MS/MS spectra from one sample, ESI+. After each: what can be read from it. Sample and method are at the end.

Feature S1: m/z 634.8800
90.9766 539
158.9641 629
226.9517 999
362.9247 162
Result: Likely inorganic or metal-containing ion. (p = 0.80). It comes off at 610 s.

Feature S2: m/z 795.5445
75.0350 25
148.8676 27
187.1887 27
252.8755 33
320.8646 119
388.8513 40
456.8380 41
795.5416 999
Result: The ion is C39H80NaO14+. This ion alone may not settle the call. It comes off at 606 s.

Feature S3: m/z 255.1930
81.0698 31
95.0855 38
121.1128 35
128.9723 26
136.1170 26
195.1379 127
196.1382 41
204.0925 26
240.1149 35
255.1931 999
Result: The ion is C13H28NaO3+. This ion alone may not settle the call. It comes off at 599 s.

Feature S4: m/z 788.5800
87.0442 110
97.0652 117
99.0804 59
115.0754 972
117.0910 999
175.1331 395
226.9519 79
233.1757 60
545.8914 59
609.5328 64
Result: Formula: undetermined. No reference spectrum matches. It comes off at 609 s.

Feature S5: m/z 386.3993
88.0757 34 C4H10NO+
102.0906 15 C5H12NO+
106.0863 29 C4H12NO2+
111.0323 16
175.9255 16
182.8941 24
228.2327 74 C14H30NO+ (C10H22O lost)
246.2430 232 C14H32NO2+ (C10H20 lost)
247.2456 30
273.8455 16
341.1947 18
383.9467 18
386.3999 999 C24H52NO2+ (precursor)
Result: The ion is C24H52NO2+. (p = 0.99). It comes off at 613 s.
Possible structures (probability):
  didecyl-bis(2-hydroxyethyl)azanium, CCCCCCCCCC[N+](CCO)(CCO)CCCCCCCCCC as [M]+ 26%
  Bis-(2-decyloxy-ethyl)-amine, CCCCCCCCCCOCCNCCOCCCCCCCCCC as [M+H]+ 7%
  something else 67%

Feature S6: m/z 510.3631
81.0700 106 C6H9+
82.8863 66
87.0440 354 C4H7O2+
89.0598 105 C4H9O2+
90.9767 361
97.0647 71 C6H9O+
99.0806 333 C6H11O+
115.0753 272 C6H11O2+
117.0906 60 C6H13O2+
157.1224 999 C9H17O2+
158.9640 180
215.1626 77
226.9499 66
238.9059 70
306.8958 82
Result: Likely formula C25H48O9 ([M+NH4]+, ion C25H52NO9+). (p = 0.87). It comes off at 619 s.

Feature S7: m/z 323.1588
79.9265 27
87.0441 383 C4H7O2+
128.8669 33
323.1586 999 C16H23N2O5+ (precursor)
Result: Tentative composition C16H23N2O5+. (p = 0.51). It comes off at 599 s.
Possible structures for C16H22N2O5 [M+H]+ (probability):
  2-[3-acetamido-N-(2-acetyloxyethyl)anilino]ethyl acetate, CC(=O)Nc1cccc(N(CCOC(C)=O)CCOC(C)=O)c1 21%
  something else 79%

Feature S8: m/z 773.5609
79.9846 47
115.0753 109 C6H11O2+
117.0909 999 C6H13O2+
118.0946 54
175.1327 349 C9H19O3+
314.0206 66
447.3466 81
Result: [M+H]+ of C39H80O14; best candidate, uncertain: CC(O)COC(C)COC(C)COC(C)COC(C)COC(C)COC(C)COC(C)COC(C)COC(C)COC(C)COC(C)COC(C)CO. Likely class: Organooxygen compounds. (p = 0.62). It comes off at 603 s.
Possible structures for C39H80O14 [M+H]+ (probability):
  CC(O)COC(C)COC(C)COC(C)COC(C)COC(C)COC(C)COC(C)COC(C)COC(C)COC(C)COC(C)COC(C)CO 62%
  something else 38%

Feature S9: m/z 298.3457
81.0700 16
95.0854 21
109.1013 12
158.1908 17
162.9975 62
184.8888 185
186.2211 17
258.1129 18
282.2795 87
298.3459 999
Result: Tentative composition C20H44N+. A better scan would help confirm this. It comes off at 610 s.

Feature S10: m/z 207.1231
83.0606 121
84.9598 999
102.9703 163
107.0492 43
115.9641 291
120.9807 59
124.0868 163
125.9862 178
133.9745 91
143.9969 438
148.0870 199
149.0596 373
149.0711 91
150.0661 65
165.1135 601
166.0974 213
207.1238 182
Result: Tentative composition C10H15N4O+. A better scan would help confirm this. Some main peaks are unassigned, so the spectrum may be mixed. It comes off at 604 s.

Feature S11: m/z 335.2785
83.0857 88 C6H11+
85.1013 486 C6H13+
89.0598 999
90.0629 56
90.9766 83
107.0703 58 C4H11O3+
133.0859 492
151.0966 130 C6H15O4+ (C12H24O lost)
158.9642 54
177.1119 92
195.1226 328 C8H19O5+ (C10H20 lost)
226.9525 41
291.2524 64 C16H35O4+ (C2H4O lost)
Result: Tentatively 2-[2-[2-(2-decoxyethoxy)ethoxy]ethoxy]ethanol, CCCCCCCCCCOCCOCCOCCOCCO or a related isomer (C18H38O5, [M+H]+). Likely class: Organooxygen compounds. (p = 0.54). It comes off at 609 s.
Possible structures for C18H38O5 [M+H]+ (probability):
  2-[2-[2-(2-decoxyethoxy)ethoxy]ethoxy]ethanol, CCCCCCCCCCOCCOCCOCCOCCO 54%
  2-[2-[2-[2-(3-methylnonoxy)ethoxy]ethoxy]ethoxy]ethanol, CCCCCCC(C)CCOCCOCCOCCOCCO 6%
  2-[2-[2-[2-(2-methylnonoxy)ethoxy]ethoxy]ethoxy]ethanol, CCCCCCCC(C)COCCOCCOCCOCCO 3%
  something else 37%

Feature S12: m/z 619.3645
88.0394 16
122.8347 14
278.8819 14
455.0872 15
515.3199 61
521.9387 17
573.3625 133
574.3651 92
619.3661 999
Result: Neutral losses: CH2O2 to 573.3625. Formula: undetermined. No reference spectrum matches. It comes off at 614 s.

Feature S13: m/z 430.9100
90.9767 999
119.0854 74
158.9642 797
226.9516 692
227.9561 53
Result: Likely inorganic or metal-containing ion. (p = 0.80). It comes off at 618 s.

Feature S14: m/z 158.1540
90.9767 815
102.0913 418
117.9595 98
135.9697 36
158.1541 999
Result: Likely formula C9H19NO ([M+H]+, ion C9H20NO+). It comes off at 604 s.

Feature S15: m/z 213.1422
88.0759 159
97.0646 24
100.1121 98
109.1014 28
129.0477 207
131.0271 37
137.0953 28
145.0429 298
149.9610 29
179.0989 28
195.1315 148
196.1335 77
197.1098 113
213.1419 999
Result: Neutral losses: H2O to 195.1315. Formula: undetermined. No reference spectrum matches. It comes off at 599 s.

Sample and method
Mass spectrometer: Q Exactive
This injection: run type: blank; method: positive mode
Dataset: Marine DOM Hawaii K-Bay Survey
